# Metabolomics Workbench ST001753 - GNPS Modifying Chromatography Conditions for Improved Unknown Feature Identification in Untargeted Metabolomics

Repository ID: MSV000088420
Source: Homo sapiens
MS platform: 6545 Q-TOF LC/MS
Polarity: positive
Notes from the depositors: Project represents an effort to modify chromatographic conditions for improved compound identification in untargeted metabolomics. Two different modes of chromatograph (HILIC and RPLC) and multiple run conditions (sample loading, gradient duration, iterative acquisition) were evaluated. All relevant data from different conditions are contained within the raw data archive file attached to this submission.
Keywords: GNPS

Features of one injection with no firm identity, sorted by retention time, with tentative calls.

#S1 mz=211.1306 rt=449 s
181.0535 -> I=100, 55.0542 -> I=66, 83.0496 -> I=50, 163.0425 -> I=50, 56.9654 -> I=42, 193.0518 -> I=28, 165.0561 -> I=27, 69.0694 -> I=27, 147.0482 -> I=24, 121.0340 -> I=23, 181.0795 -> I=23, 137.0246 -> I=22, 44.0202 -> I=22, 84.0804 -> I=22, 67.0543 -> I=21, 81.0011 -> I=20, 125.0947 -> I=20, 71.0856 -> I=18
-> By mass alone: 71.0856 C5H11+, 69.0694 C5H9+, 55.0542 C4H7+. No formula scored well. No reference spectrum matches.

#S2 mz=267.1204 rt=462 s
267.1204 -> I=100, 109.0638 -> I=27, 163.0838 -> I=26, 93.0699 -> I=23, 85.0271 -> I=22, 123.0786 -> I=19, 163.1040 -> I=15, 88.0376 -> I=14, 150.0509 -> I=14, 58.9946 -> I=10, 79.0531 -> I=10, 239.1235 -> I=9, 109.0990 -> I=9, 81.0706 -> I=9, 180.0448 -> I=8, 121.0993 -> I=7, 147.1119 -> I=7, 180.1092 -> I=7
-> By mass alone: 147.1119 C6H15N2O2+, 93.0699 C7H9+, 81.0706 C6H9+. No formula scored well. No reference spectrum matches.

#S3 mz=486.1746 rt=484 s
310.1387 -> I=100, 321.1183 -> I=17 C13H21O9+, 427.1462 -> I=11, 311.1420 -> I=8, 309.1230 -> I=8, 104.1054 -> I=5, 293.0494 -> I=4, 71.0733 -> I=3, 100.0691 -> I=3, 321.9595 -> I=3, 123.0370 -> I=2, 277.1326 -> I=2, 169.0416 -> I=2, 183.0952 -> I=2, 458.2279 -> I=2, 310.8261 -> I=2, 95.0434 -> I=2, 393.9935 -> I=2
-> C23H29NNaO9+; most likely C23H29NO9 as [M+Na]+. No structure assigned. Class: Organooxygen compounds. This ion alone may not settle the call. Estimated probability 0.87.

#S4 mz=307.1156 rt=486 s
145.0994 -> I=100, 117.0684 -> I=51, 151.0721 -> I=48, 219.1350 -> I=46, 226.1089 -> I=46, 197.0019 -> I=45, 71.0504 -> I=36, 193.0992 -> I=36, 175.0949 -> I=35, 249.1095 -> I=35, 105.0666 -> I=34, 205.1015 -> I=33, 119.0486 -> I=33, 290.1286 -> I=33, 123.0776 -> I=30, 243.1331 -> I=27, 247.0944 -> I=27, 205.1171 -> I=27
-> Ion formula probably C14H20NaO6+.

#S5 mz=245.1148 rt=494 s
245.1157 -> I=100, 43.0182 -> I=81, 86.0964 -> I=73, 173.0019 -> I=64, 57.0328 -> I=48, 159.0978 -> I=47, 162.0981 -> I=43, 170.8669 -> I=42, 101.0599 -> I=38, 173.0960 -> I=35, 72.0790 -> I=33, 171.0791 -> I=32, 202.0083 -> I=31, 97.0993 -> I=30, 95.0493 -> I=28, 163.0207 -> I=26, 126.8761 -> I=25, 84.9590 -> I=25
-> By mass alone: 101.0599 C5H9O2+, 95.0493 C6H7O+, 86.0964 C5H12N+, 57.0328 C3H5O+, 43.0182 C2H3O+. Often a marker: 86.0964 (leucine or isoleucine immonium); isomers are possible. No formula scored well. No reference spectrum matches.

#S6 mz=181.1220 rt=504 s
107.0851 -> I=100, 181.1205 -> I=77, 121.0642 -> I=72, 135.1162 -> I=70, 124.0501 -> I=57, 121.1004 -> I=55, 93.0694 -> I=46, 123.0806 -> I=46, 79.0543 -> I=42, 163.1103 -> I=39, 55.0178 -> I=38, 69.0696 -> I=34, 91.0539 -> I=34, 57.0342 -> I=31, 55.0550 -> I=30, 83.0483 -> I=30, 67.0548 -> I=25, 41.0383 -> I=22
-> Neutral losses: H2O to 163.1103, CH2O2 to 135.1162, C2H4O2 to 121.1004. By mass alone: 135.1162 C10H15+, 124.0501 C5H6N3O+, 123.0806 C8H11O+, 121.1004 C9H13+, 107.0851 C8H11+, 93.0694 C7H9+, 91.0539 C7H7+, 79.0543 C6H7+, 69.0696 C5H9+, 67.0548 C5H7+, 57.0342 C3H5O+, 55.0550 C4H7+, 55.0178 C3H3O+, 41.0383 C3H5+. Often a marker: 91.0539 (benzyl or tropylium); isomers are possible. No formula scored well. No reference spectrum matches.

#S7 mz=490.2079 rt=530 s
314.1732 -> I=100 C19H24NO3+, 229.0844 -> I=75 C14H13O3+, 112.0749 -> I=33 C6H10NO+, 315.1755 -> I=9, 86.0953 -> I=8 C5H12N+, 201.0887 -> I=7, 169.0635 -> I=5, 84.0802 -> I=5 C5H10N+, 490.2041 -> I=5 C25H32NO9+ precursor, 230.0882 -> I=5, 69.0695 -> I=4, 164.1056 -> I=3, 408.1208 -> I=3, 197.0595 -> I=2
-> C25H32NO9+; most likely C25H31NO9 as [M+H]+. No structure assigned. Class: Organooxygen compounds. Estimated probability 0.89.
Structure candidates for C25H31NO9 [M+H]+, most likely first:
- COc1cc(C=CC=CC=CC(=O)N2CCCCC2)ccc1OC1OC(C(=O)O)C(O)C(O)C1O (in silico) (0.15)
- none of these (0.85)

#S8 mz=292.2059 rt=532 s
141.0688 -> I=100 C11H9+, 93.0684 -> I=18, 149.0928 -> I=16, 124.1108 -> I=16, 132.0653 -> I=15, 153.0997 -> I=15, 83.0846 -> I=14 C6H11+, 97.0628 -> I=14, 114.0527 -> I=14, 57.0697 -> I=13 C4H9+, 79.0534 -> I=13 C6H7+, 180.8642 -> I=11, 135.1138 -> I=11, 110.0664 -> I=10, 100.1111 -> I=10 C6H14N+, 108.0789 -> I=9, 82.0692 -> I=9, 121.0328 -> I=9
-> [M+H]+ of C21H25N; best candidate, uncertain: Terbinafine, CN(CC=CC#CC(C)(C)C)Cc1cccc2ccccc12. Class: Naphthalenes. Estimated probability 0.58.
Structure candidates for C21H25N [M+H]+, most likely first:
- Terbinafine, CN(CC=CC#CC(C)(C)C)Cc1cccc2ccccc12 (0.58)
- 7,7-dimethyl-N-(naphthalen-1-ylmethyl)oct-3-en-5-yn-2-amine, CC(C=CC#CC(C)(C)C)NCc1cccc2ccccc12 (0.05)
- CN(CC=CC#CC(C)(C)C)Cc1ccc2ccccc2c1 (0.03)
- none of these (0.34)
